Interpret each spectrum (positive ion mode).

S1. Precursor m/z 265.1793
VERY STRONG (over 60%): 265.1795 [C16H25O3+ (precursor)]
MEDIUM (5 to 25%): 145.1010 149.0962 159.1165 191.1063 [C12H15O2+ (C4H10O lost)] 201.1270 [C14H17O+ (C2H8O2 lost)] 205.1217 [C13H17O2+ (C3H8O lost)] 209.1172 [C12H17O3+ (C4H8 lost)] 219.1377 [C14H19O2+ (C2H6O lost)] 247.1325
-> Ion formula C16H25O3+; adduct and structure open. Estimated probability 0.90. Retention 10 s.

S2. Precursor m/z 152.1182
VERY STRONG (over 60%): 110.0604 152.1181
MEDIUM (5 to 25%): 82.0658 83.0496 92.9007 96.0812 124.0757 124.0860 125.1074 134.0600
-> Ion formula C8H14N3+; adduct and structure open. A better scan would help confirm this. Retention 30 s.

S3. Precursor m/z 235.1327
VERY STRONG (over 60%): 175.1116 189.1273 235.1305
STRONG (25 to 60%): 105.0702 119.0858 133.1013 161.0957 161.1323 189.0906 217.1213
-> Neutral losses: H2O to 217.1213, CH2O2 to 189.1273, C2H6O to 189.0906, C2H4O2 to 175.1116. Low-mass fragments fit 161.1323 C12H17+, 119.0858 C9H11+, 105.0702 C8H9+. Retention 32 s.

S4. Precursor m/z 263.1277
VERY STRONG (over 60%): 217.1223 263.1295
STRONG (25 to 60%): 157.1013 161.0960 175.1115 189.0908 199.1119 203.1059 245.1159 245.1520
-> Neutral losses: CH2O2 to 217.1223, C2H4O2 to 203.1059, CH2O2 + H2O to 199.1119. Low-mass fragments fit 157.1013 C12H13+. Retention 32 s.

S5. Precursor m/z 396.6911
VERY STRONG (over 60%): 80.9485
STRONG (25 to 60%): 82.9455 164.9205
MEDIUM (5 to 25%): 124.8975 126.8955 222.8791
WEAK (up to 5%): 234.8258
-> Likely inorganic or metal-containing ion. Estimated probability 0.80. Retention 40 s.

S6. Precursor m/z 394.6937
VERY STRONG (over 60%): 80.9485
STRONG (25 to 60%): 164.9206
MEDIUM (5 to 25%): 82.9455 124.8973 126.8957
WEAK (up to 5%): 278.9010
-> Likely inorganic or metal-containing ion. Estimated probability 0.80. Retention 41 s.

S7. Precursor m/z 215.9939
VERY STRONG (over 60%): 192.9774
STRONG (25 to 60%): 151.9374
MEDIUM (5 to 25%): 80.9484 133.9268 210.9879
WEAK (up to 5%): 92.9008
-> Likely inorganic or metal-containing ion. Estimated probability 0.80. Retention 43 s.

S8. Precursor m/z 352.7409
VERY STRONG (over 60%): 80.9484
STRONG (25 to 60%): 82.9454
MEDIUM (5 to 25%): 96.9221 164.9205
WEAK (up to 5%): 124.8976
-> Likely inorganic or metal-containing ion. Estimated probability 0.80. Retention 48 s.

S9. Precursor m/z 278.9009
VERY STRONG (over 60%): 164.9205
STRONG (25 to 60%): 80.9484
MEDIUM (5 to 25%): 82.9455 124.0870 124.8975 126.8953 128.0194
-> Likely inorganic or metal-containing ion. Estimated probability 0.80. Retention 49 s.

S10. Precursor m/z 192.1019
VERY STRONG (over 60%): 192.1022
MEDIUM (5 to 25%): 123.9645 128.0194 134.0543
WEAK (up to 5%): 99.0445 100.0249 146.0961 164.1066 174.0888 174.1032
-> Ion formula probably C11H14NO2+. Retention 66 s.

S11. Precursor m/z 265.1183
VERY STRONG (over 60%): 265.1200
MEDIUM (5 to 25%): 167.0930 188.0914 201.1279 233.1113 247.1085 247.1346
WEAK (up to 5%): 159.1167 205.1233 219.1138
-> Neutral losses: H2O to 247.1085, CH2O2 to 219.1138. Retention 69 s.

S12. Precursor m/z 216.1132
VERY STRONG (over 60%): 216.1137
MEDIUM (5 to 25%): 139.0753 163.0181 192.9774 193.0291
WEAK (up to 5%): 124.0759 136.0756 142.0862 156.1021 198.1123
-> Low-mass fragments fit 136.0756 C8H10NO+. Commonly read as 136.0756 (tyrosine immonium), though other structures fit. Retention 72 s.

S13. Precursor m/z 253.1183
VERY STRONG (over 60%): 253.1196 [C12H17N2O4+ (precursor)]
MEDIUM (5 to 25%): 120.0810 [C8H10N+] 133.1014 136.0759 [C8H10NO+] 178.0982 [C11H14O2+•] 193.0979 [C10H13N2O2+ (C2H4O2 lost)] 207.1149 217.0980 [C12H13N2O2+ (2 H2O lost)] 221.0919 [C11H13N2O3+ (CH4O lost)] 235.1105
-> Likely formula C12H16N2O4 ([M+H]+, ion C12H17N2O4+). Estimated probability 0.84. Retention 74 s.

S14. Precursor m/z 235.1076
VERY STRONG (over 60%): 235.1079 [C12H15N2O3+ (precursor)]
MEDIUM (5 to 25%): 119.0857 [C9H11+] 175.1117 191.1006 217.0971 [C12H13N2O2+ (H2O lost)] 217.1223
WEAK (up to 5%): 133.1010 146.0596 [C9H8NO+ (C3H7NO2 lost)] 189.1040 189.1270
-> Likely formula C12H14N2O3 ([M+H]+, ion C12H15N2O3+). Estimated probability 0.86. Retention 105 s.

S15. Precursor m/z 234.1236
VERY STRONG (over 60%): 190.0974 [C10H12N3O+ (C2H4O lost)]
STRONG (25 to 60%): 234.1234 [C12H16N3O2+ (precursor)]
MEDIUM (5 to 25%): 98.0605 [C5H8NO+] 125.0597 [C7H9O2+] 128.0708 [C6H10NO2+] 140.0341 142.0864 [C7H12NO2+ (C5H4N2 lost)] 160.0967 184.0969 202.1084
-> Ion formula probably C12H16N3O2+. Estimated probability 0.88. Retention 116 s.

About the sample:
Source given for the study: environmental samples
Mass spectrometer: Q Exactive
Preparation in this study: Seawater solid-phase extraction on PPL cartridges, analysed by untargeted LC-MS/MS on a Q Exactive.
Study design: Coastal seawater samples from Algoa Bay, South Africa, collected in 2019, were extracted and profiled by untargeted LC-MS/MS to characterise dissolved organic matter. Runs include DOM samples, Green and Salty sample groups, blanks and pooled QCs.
Material: coastal sea water DOM
Extract: PPL solid-phase extraction
Project: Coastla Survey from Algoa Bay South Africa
